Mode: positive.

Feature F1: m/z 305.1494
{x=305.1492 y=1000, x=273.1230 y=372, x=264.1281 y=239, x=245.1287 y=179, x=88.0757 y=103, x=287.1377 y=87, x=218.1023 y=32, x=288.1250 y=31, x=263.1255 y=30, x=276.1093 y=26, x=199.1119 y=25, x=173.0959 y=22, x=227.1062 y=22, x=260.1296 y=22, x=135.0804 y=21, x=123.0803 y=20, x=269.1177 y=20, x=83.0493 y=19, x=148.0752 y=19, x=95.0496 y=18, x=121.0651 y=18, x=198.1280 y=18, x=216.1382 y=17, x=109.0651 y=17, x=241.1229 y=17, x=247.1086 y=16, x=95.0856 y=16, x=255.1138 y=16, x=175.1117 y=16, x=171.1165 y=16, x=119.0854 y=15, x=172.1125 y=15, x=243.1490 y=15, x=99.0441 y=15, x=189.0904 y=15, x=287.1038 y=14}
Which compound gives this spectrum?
C16H21N2O4+; most likely C16H20N2O4 as [M+H]+. No structure assigned. (p = 0.84). RT = 3.2 min.
Annotated peaks: 305.1492 = precursor; 273.1230 = C15H17N2O3+; 255.1138 = C15H15N2O2+; 247.1086 = C13H15N2O3+; 245.1287 = C14H17N2O2+; 243.1490 = C15H19N2O+; 227.1062 = C15H15O2+; 216.1382 = C14H18NO+; 199.1119 = C14H15O+; 198.1280 = C14H16N+; 175.1117 = C12H15O+; 173.0959 = C12H13O+; 172.1125 = C12H14N+; 171.1165 = C13H15+; 148.0752 = C9H10NO+; 135.0804 = C9H11O+; 123.0803 = C8H11O+; 121.0651 = C8H9O+; 119.0854 = C9H11+; 109.0651 = C7H9O+; 95.0856 = C7H11+; 95.0496 = C6H7O+; 88.0757 = C4H10NO+; 83.0493 = C5H7O+

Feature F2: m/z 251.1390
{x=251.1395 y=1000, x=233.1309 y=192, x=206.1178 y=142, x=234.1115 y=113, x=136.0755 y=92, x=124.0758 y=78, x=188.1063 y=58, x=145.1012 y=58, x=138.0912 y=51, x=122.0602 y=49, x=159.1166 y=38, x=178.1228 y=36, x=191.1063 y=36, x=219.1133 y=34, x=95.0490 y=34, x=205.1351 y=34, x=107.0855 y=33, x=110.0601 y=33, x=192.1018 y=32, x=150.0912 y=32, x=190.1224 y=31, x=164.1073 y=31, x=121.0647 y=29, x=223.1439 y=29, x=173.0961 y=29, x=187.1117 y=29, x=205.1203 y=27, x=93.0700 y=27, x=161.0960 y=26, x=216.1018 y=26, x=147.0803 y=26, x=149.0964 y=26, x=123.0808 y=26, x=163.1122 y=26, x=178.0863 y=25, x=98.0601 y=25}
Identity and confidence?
C13H19N2O3+; most likely C13H18N2O3 as [M+H]+. No structure assigned. (p = 0.71). RT = 3.2 min.
Annotated peaks: 251.1395 = precursor; 223.1439 = C12H19N2O2+; 219.1133 = C12H15N2O2+; 216.1018 = C13H14NO2+; 206.1178 = C12H16NO2+; 192.1018 = C11H14NO2+; 191.1063 = C12H15O2+; 190.1224 = C12H16NO+; 188.1063 = C12H14NO+; 178.1228 = C11H16NO+; 178.0863 = C10H12NO2+; 173.0961 = C12H13O+; 164.1073 = C10H14NO+; 163.1122 = C11H15O+; 161.0960 = C11H13O+; 159.1166 = C12H15+; 150.0912 = C9H12NO+; 149.0964 = C10H13O+; 147.0803 = C10H11O+; 145.1012 = C11H13+; 138.0912 = C8H12NO+; 136.0755 = C8H10NO+; 124.0758 = C7H10NO+; 123.0808 = C8H11O+; 122.0602 = C7H8NO+; 121.0647 = C8H9O+; 110.0601 = C6H8NO+; 107.0855 = C8H11+; 98.0601 = C5H8NO+; 95.0490 = C6H7O+; 93.0700 = C7H9+

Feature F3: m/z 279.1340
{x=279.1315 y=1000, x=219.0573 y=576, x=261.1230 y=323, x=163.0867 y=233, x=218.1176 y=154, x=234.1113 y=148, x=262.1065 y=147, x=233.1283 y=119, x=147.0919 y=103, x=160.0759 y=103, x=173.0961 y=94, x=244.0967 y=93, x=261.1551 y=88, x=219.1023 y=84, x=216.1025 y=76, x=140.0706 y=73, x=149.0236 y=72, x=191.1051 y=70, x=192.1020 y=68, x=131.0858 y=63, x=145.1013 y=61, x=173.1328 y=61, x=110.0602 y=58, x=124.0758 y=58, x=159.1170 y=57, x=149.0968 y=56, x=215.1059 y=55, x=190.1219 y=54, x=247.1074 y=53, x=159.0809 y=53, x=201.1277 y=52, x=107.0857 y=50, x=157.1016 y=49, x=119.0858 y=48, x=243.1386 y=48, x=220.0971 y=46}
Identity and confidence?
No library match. Formula: undetermined. Neutral losses: NH3 to 262.1065, H2O to 261.1230, CH2O2 to 233.1283, C5H8O4 to 147.0919. Low-mass fragments fit 173.1328 C13H17+, 159.1170 C12H15+, 157.1016 C12H13+, 149.0968 C10H13O+, 147.0919 C9H11N2+, 145.1013 C11H13+, 140.0706 C7H10NO2+, 131.0858 C10H11+, 124.0758 C7H10NO+, 119.0858 C9H11+, 110.0602 C6H8NO+, 107.0857 C8H11+. RT = 3.4 min

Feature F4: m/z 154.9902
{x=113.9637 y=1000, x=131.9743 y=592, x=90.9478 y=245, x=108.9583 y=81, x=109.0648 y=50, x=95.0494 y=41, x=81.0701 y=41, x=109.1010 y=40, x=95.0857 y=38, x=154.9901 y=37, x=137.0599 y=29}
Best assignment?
Reads as iron adduct ion (FeC4H7N2O+). (p = 0.92). RT = 3.0 min

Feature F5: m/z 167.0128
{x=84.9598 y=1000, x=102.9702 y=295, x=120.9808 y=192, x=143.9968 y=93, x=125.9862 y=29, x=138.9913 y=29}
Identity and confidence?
Likely inorganic or metal-containing ion. (p = 0.80). RT = 3.0 min

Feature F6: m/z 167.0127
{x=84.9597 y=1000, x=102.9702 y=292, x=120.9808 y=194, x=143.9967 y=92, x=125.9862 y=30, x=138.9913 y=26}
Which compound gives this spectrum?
Likely inorganic or metal-containing ion. (p = 0.80). RT = 3.2 min

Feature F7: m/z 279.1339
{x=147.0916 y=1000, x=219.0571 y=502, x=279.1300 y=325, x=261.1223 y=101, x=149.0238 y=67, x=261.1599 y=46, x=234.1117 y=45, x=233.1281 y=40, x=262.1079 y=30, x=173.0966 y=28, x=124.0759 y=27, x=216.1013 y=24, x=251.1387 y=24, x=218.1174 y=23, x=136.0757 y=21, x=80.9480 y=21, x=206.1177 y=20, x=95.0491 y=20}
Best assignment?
Likely alpha-ribazole, Cc1cc2ncn(C3OC(CO)C(O)C3O)c2cc1C (C14H18N2O4, [M+H]+). (p = 0.77). RT = 3.2 min.
Candidates for C14H18N2O4 [M+H]+, with the chance of each: alpha-ribazole, Cc1cc2ncn(C3OC(CO)C(O)C3O)c2cc1C, p=77%; none of these, p=23%
Annotated peaks: 261.1223 = C14H17N2O3+; 234.1117 = C13H16NO3+; 233.1281 = C13H17N2O2+; 149.0238 = C8H5O3+; 147.0916 = C9H11N2+

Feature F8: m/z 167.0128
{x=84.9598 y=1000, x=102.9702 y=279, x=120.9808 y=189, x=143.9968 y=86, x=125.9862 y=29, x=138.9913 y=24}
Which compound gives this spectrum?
Likely inorganic or metal-containing ion. (p = 0.80). RT = 3.4 min

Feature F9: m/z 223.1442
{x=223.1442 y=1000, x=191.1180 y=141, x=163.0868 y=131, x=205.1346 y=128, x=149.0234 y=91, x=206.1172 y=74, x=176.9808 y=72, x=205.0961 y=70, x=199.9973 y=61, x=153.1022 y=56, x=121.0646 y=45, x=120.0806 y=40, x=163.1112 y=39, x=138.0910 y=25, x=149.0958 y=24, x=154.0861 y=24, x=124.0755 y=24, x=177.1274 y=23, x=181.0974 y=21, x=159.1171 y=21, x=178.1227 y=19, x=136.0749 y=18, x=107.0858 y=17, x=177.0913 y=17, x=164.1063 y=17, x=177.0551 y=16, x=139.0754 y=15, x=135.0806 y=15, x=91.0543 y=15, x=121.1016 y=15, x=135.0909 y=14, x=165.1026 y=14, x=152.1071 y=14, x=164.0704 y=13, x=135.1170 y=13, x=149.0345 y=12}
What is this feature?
Tentative composition C12H19N2O2+. This scan alone may not settle the call. (p = 0.80). RT = 2.9 min.
Annotated peaks: 223.1442 = precursor; 206.1172 = C12H16NO2+; 205.1346 = C12H17N2O+; 191.1180 = C11H15N2O+; 181.0974 = C9H13N2O2+; 178.1227 = C11H16NO+; 177.0913 = C11H13O2+; 165.1026 = C9H13N2O+; 164.1063 = C10H14NO+; 164.0704 = C9H10NO2+; 163.1112 = C11H15O+; 163.0868 = C9H11N2O+; 154.0861 = C8H12NO2+; 153.1022 = C8H13N2O+; 152.1071 = C9H14NO+; 149.0958 = C10H13O+; 139.0754 = C8H11O2+; 138.0910 = C8H12NO+; 136.0749 = C8H10NO+; 135.1170 = C10H15+; 135.0909 = C8H11N2+; 135.0806 = C9H11O+; 124.0755 = C7H10NO+; 121.1016 = C9H13+; 121.0646 = C8H9O+; 120.0806 = C8H10N+; 107.0858 = C8H11+; 91.0543 = C7H7+

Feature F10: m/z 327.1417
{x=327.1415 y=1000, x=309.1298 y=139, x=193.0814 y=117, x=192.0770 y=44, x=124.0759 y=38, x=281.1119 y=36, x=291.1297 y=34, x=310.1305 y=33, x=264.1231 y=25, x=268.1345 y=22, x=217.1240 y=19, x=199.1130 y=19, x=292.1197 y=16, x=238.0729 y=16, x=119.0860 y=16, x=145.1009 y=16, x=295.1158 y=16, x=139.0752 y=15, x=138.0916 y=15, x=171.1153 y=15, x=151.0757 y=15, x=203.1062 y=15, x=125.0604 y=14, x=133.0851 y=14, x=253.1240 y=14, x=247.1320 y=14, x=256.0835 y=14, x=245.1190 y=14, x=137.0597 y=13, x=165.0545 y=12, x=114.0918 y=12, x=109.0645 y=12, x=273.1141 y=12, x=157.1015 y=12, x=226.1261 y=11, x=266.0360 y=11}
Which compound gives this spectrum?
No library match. Formula: undetermined. Neutral losses: CH4O to 295.1158. Low-mass fragments fit 157.1015 C12H13+, 151.0757 C9H11O2+, 145.1009 C11H13+, 138.0916 C8H12NO+, 124.0759 C7H10NO+, 119.0860 C9H11+, 114.0918 C6H12NO+, 109.0645 C7H9O+. RT = 3.1 min

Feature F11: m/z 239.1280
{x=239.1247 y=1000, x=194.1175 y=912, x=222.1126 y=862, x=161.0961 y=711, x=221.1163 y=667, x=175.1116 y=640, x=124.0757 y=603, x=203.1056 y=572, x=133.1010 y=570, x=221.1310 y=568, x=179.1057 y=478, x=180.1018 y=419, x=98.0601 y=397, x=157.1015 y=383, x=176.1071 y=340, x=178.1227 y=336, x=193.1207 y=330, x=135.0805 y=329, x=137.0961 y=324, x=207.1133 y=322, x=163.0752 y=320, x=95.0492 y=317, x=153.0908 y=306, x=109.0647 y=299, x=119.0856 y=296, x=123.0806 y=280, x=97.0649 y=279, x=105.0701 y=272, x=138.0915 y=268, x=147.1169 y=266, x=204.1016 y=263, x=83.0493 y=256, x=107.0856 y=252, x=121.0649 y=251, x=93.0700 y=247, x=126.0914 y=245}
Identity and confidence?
Tentative composition C13H19O4+. (p = 0.78). RT = 3.4 min.
Annotated peaks: 221.1163 = C13H17O3+; 175.1116 = C12H15O+; 163.0752 = C10H11O2+; 161.0961 = C11H13O+; 157.1015 = C12H13+; 153.0908 = C9H13O2+; 147.1169 = C11H15+; 137.0961 = C9H13O+; 135.0805 = C9H11O+; 133.1010 = C10H13+; 123.0806 = C8H11O+; 121.0649 = C8H9O+; 119.0856 = C9H11+; 109.0647 = C7H9O+; 107.0856 = C8H11+; 105.0701 = C8H9+; 97.0649 = C6H9O+; 95.0492 = C6H7O+; 93.0700 = C7H9+; 83.0493 = C5H7O+

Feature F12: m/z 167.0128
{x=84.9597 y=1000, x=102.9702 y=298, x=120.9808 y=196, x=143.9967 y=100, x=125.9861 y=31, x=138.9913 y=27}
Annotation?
Likely inorganic or metal-containing ion. (p = 0.80). RT = 3.3 min

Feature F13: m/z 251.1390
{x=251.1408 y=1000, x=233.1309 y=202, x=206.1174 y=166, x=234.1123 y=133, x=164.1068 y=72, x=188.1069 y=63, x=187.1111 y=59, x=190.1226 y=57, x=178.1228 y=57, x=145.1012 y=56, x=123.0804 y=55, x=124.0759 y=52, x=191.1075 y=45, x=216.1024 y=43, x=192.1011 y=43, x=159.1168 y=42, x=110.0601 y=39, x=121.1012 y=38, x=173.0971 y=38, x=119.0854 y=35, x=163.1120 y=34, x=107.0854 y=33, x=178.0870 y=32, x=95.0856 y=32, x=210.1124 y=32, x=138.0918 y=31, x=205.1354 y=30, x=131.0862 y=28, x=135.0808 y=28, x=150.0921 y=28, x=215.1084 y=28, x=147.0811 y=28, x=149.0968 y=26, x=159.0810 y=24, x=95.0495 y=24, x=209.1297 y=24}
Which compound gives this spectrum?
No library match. Formula: undetermined. Neutral losses: NH3 to 234.1123, H2O + NH3 to 216.1024, C2H2O to 209.1297, CH3NO to 206.1174. Low-mass fragments fit 164.1068 C10H14NO+, 163.1120 C11H15O+, 159.1168 C12H15+, 149.0968 C10H13O+, 145.1012 C11H13+, 138.0918 C8H12NO+, 135.0808 C9H11O+, 131.0862 C10H11+, 124.0759 C7H10NO+, 123.0804 C8H11O+, 121.1012 C9H13+, 119.0854 C9H11+, 110.0601 C6H8NO+, 107.0854 C8H11+, 95.0856 C7H11+, 95.0495 C6H7O+. RT = 3.3 min

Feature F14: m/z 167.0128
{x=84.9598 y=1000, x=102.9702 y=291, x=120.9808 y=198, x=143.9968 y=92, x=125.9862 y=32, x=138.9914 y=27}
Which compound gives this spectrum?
Likely inorganic or metal-containing ion. (p = 0.80). RT = 3.1 min

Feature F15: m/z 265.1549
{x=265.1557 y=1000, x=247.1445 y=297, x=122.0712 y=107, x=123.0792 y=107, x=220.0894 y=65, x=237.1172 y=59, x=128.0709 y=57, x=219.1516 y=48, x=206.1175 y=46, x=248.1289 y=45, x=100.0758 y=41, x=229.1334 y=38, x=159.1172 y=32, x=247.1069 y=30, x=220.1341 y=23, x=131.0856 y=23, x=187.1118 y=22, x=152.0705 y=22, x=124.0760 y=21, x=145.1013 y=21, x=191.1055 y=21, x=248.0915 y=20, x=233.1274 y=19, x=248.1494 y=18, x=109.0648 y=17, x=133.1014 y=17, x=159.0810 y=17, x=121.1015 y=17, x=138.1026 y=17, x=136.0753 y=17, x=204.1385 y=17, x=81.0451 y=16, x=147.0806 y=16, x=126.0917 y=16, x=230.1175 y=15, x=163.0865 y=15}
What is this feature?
Tentative composition C14H21N2O3+. (p = 0.81). RT = 3.1 min.
Annotated peaks: 265.1557 = precursor; 248.1289 = C14H18NO3+; 247.1445 = C14H19N2O2+; 230.1175 = C14H16NO2+; 229.1334 = C14H17N2O+; 220.1341 = C13H18NO2+; 206.1175 = C12H16NO2+; 204.1385 = C13H18NO+; 187.1118 = C13H15O+; 163.0865 = C9H11N2O+; 159.1172 = C12H15+; 159.0810 = C11H11O+; 152.0705 = C8H10NO2+; 147.0806 = C10H11O+; 145.1013 = C11H13+; 136.0753 = C8H10NO+; 133.1014 = C10H13+; 131.0856 = C10H11+; 128.0709 = C6H10NO2+; 126.0917 = C7H12NO+; 121.1015 = C9H13+; 109.0648 = C7H9O+; 100.0758 = C5H10NO+; 81.0451 = C4H5N2+

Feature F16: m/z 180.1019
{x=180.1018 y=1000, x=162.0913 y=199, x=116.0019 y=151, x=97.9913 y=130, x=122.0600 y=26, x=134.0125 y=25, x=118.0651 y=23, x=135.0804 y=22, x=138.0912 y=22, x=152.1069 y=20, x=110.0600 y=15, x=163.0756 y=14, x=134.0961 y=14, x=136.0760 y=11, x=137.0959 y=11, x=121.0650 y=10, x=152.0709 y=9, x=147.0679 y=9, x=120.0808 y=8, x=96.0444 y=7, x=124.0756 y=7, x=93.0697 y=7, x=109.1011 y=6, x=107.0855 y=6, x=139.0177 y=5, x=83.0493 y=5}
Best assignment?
C10H14NO2+; most likely C10H13NO2 as [M+H]+. No structure assigned. This scan alone may not settle the call. (p = 0.87). RT = 3.4 min.
Candidates for C10H13NO2 [M+H]+, with the chance of each: fusaric acid, CCCCc1ccc(C(=O)O)nc1, p=18%; 3-(5-ethyl-2-pyridinyl)propanoic acid, CCc1ccc(CCC(=O)O)nc1, p=3%; none of these, p=79%
Annotated peaks: 180.1018 = precursor; 163.0756 = C10H11O2+; 162.0913 = C10H12NO+; 152.1069 = C9H14NO+; 152.0709 = C8H10NO2+; 138.0912 = C8H12NO+; 137.0959 = C9H13O+; 136.0760 = C8H10NO+; 135.0804 = C9H11O+; 134.0961 = C9H12N+; 122.0600 = C7H8NO+; 121.0650 = C8H9O+; 120.0808 = C8H10N+; 118.0651 = C8H8N+; 110.0600 = C6H8NO+

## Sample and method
Source given for the study: environmental samples
Instrument: Q Exactive
Sample: extract: solid phase extraction (PPL), methanol; method: C18 reverse phase, Q Exactive, positive ESI; setting: oxycline; material: dissolved organic matter from seawater (PPL extract)
Data set: Lab ETNP 2017 and 2018
